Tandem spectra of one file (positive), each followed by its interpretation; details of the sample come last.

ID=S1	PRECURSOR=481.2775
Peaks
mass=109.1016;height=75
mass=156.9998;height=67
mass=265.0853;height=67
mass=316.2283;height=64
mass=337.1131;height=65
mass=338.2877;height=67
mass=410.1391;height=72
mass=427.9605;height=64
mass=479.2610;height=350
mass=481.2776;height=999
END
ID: By mass alone: 109.1016 C8H13+. It comes off at 422 s.

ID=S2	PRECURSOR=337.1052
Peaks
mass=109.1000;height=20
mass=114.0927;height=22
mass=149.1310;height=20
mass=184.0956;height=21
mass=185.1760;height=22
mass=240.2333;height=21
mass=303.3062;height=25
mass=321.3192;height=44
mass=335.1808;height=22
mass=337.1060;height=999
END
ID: Unknown. It comes off at 508 s.

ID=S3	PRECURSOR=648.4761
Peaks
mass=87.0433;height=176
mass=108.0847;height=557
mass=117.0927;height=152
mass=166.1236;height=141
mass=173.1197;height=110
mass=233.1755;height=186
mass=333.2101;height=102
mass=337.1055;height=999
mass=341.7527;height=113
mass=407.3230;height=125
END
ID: By mass alone: 87.0433 C4H7O2+. It comes off at 457 s.

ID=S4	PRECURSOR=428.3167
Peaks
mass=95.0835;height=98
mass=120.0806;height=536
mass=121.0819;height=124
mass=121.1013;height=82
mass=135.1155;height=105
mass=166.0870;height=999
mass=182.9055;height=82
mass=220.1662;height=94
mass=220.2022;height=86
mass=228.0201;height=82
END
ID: Likely formula C27H41NO3 ([M+H]+, ion C27H42NO3+). It comes off at 413 s.

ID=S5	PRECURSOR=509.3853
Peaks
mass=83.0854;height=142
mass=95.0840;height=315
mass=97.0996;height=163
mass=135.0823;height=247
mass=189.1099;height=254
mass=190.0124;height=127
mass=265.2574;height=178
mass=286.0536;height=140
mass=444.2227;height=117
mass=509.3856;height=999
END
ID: Best ion formula, uncertain: C30H53O6+. A better scan would help confirm this. Some main peaks are unassigned, so the spectrum may be mixed. It comes off at 450 s.

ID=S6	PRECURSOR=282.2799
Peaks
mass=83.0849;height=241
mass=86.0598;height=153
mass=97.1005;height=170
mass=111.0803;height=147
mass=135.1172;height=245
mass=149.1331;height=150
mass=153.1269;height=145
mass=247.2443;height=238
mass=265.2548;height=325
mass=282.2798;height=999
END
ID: Composition C18H36NO+; not identified further. Estimated probability 0.99. It comes off at 404 s.
Peaks:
83.0849 C6H11+
86.0598 C4H8NO+
97.1005 C7H13+
111.0803 C7H11O+
135.1172 C10H15+
149.1331 C11H17+
153.1269 C10H17O+
282.2798 C18H36NO+ (precursor)

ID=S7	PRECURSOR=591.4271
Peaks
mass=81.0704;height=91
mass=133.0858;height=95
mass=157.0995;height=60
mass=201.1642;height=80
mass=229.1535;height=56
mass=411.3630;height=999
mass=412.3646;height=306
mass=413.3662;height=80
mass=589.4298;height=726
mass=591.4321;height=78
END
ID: Best ion formula, uncertain: C35H59O7+. It comes off at 401 s.

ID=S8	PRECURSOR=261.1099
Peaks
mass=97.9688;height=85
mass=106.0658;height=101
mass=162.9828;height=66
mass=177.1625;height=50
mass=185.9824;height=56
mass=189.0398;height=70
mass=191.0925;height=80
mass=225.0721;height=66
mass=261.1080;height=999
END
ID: Best ion formula, uncertain: C13H18NaO4+. A better scan would help confirm this. It comes off at 387 s.

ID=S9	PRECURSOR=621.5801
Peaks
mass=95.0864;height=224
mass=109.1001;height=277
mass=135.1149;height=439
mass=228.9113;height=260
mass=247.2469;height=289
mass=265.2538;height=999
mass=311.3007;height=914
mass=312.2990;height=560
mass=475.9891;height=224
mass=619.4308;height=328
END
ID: Best ion formula, uncertain: C40H77O4+. A better scan would help confirm this. Some main peaks are unassigned, so the spectrum may be mixed. It comes off at 524 s.

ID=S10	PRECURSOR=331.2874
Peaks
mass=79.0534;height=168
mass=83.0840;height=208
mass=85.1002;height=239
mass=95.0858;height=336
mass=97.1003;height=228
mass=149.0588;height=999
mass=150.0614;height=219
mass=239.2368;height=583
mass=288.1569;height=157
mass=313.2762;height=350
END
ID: Mass differences fit H2O to 313.2762. By mass alone: 97.1003 C7H13+, 95.0858 C7H11+, 85.1002 C6H13+, 79.0534 C6H7+. It comes off at 400 s.

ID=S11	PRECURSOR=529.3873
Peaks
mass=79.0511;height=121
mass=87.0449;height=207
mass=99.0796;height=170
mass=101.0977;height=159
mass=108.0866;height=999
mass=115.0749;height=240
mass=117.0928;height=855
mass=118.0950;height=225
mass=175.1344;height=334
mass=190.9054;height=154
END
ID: Best ion formula, uncertain: C33H53O5+. A better scan would help confirm this. Some main peaks are unassigned, so the spectrum may be mixed. It comes off at 521 s.

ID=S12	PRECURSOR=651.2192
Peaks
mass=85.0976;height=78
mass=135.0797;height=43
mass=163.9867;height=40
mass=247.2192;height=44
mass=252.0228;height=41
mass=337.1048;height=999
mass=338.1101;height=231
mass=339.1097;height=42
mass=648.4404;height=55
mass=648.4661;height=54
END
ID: Composition C36H36NaO10+; not identified further. A better scan would help confirm this. Estimated probability 0.96. It comes off at 402 s.
Peaks:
135.0797 C9H11O+

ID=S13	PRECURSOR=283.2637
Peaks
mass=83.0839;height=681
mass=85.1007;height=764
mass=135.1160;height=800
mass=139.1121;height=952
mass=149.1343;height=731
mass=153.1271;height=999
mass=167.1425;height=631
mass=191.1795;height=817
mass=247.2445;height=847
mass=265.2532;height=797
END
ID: Composition C18H35O2+; not identified further. It comes off at 439 s.

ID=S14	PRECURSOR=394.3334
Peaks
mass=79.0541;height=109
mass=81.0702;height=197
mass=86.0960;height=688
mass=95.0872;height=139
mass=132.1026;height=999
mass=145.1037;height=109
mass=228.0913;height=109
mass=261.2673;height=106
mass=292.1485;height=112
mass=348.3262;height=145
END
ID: A weak lead: FA 18:2 amide of leucine, C24H43NO3, [M+H]+. Estimated probability 0.58. It comes off at 409 s.
Peaks:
79.0541 C6H7+
81.0702 C6H9+
86.0960 C5H12N+
132.1026 C6H14NO2+
348.3262 C23H42NO+ (CH2O2 lost)

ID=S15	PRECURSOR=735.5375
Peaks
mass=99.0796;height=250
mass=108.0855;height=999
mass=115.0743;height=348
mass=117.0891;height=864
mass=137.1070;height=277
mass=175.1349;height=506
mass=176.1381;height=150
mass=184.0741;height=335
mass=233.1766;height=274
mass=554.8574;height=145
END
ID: By mass alone: 137.1070 C8H13N2+. It comes off at 492 s.

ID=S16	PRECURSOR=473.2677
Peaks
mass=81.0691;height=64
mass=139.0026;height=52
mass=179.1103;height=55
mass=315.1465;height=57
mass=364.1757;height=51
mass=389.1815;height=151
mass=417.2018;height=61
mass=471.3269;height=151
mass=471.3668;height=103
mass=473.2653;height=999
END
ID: Mass differences fit C4H8 to 417.2018. By mass alone: 81.0691 C6H9+. It comes off at 409 s.

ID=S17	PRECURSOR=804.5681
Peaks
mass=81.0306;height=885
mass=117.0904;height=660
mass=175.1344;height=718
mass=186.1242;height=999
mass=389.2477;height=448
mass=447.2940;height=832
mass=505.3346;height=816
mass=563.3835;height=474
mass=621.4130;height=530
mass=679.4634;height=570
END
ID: Not annotated. It comes off at 516 s.

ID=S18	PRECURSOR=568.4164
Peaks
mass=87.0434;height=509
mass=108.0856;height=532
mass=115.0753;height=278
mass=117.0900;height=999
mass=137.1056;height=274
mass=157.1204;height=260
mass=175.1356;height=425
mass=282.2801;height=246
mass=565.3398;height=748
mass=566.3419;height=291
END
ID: By mass alone: 87.0434 C4H7O2+. It comes off at 544 s.

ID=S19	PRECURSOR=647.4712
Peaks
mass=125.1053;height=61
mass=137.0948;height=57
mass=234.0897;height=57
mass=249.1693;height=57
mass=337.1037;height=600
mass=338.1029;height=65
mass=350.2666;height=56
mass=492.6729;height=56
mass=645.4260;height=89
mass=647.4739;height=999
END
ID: No annotation. It comes off at 393 s.

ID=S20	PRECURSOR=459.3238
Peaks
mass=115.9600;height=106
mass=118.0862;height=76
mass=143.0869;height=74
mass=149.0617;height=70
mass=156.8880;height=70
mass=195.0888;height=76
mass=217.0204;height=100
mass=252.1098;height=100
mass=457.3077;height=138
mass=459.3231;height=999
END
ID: Best ion formula, uncertain: C27H43N2O4+. A better scan would help confirm this. It comes off at 462 s.

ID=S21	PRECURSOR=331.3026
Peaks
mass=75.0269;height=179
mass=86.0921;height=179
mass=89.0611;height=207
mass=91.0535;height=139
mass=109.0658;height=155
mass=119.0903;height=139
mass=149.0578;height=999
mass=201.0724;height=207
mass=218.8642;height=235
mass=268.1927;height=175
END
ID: By mass alone: 91.0535 C7H7+. It comes off at 416 s.

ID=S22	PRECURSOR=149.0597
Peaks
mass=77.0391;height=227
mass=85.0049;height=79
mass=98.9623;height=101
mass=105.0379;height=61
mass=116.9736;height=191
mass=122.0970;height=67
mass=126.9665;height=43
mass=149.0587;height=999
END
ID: Likely formula C9H8O2 ([M+H]+, ion C9H9O2+). It comes off at 470 s.

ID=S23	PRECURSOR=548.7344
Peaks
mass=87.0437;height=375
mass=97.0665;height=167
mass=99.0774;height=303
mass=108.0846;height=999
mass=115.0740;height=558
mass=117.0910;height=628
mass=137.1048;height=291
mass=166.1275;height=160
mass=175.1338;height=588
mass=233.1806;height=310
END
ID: By mass alone: 117.0910 C6H13O2+, 87.0437 C4H7O2+. It comes off at 533 s.

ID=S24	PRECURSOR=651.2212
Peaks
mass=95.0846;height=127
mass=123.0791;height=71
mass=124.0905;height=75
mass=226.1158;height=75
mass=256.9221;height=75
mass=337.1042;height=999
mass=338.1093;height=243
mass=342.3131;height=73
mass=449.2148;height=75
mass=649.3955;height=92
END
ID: Best ion formula, uncertain: C36H36NaO10+. Estimated probability 0.67. It comes off at 503 s.
Peaks:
95.0846 C7H11+
123.0791 C8H11O+

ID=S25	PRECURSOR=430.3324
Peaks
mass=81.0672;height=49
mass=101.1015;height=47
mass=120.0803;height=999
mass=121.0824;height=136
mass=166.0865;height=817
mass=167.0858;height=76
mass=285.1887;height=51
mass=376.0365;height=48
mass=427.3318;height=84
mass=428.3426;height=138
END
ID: A weak lead: FA 18:1 amide of phenylalanine, C27H43NO3, [M+H]+. Estimated probability 0.57. It comes off at 435 s.
Peaks:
120.0803 C8H10N+
166.0865 C9H12NO2+
167.0858 C13H11+

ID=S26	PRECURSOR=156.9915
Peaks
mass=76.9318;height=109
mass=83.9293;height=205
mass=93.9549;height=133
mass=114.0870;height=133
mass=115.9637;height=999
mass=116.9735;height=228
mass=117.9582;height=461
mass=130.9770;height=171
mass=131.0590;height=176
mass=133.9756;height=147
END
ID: Likely inorganic or metal-containing ion. Estimated probability 0.80. It comes off at 460 s.

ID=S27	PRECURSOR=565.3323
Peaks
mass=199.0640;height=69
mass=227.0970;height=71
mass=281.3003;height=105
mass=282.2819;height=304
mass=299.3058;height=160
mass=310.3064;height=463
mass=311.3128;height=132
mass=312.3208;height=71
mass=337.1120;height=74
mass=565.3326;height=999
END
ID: Unassigned. It comes off at 520 s.

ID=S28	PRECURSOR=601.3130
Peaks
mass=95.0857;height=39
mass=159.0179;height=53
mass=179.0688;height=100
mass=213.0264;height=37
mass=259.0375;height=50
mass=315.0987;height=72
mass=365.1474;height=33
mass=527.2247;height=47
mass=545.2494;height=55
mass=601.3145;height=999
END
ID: Mass differences fit C4H8 to 545.2494. By mass alone: 95.0857 C7H11+. It comes off at 417 s.

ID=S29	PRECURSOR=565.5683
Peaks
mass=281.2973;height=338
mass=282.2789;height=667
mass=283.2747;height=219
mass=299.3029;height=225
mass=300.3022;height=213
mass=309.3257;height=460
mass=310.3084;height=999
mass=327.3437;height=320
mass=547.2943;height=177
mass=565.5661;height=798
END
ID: Composition C36H73N2O2+; not identified further. A better scan would help confirm this. It comes off at 464 s.

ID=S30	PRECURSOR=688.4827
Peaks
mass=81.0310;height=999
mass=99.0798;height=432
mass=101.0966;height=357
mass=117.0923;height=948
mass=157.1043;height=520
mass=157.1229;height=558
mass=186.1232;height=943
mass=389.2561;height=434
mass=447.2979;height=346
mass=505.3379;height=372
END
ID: By mass alone: 157.1229 C9H17O2+, 101.0966 C6H13O+. It comes off at 471 s.

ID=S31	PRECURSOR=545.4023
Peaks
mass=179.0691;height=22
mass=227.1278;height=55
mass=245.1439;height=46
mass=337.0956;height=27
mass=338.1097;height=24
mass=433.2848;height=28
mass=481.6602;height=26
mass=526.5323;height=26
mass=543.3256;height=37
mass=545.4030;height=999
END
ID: Not annotated. It comes off at 392 s.

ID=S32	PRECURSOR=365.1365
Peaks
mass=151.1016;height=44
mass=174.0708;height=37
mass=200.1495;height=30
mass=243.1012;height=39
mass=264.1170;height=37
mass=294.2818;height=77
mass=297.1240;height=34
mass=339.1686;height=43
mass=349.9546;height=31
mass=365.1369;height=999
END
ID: Composition C20H22NaO5+; not identified further. This ion alone may not settle the call. It comes off at 383 s.

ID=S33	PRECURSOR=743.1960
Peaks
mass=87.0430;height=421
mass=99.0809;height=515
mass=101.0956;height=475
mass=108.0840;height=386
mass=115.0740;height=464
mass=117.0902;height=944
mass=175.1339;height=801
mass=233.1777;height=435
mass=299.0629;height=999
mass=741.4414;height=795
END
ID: Best ion formula, uncertain: C36H35N6O8S2+. Estimated probability 0.51. It comes off at 540 s.
Peaks:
87.0430 C4H7O2+
99.0809 C6H11O+
101.0956 C6H13O+
117.0902 C6H13O2+

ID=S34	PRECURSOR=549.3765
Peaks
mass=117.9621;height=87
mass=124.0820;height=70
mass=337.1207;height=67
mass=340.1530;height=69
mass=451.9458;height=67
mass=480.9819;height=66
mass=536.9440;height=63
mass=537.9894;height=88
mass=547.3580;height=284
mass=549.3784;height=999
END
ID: Composition C30H54NaO7+; not identified further. This ion alone may not settle the call. It comes off at 450 s.

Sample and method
Species: Homo sapiens
Instrument: maXis
Preparation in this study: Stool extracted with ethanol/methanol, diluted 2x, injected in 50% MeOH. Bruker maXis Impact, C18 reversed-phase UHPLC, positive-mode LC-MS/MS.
Run details: material: stool; treatment: antibiotic use within <1 week; clinical group: vaginal birth; extract: 90% EtOH
Study: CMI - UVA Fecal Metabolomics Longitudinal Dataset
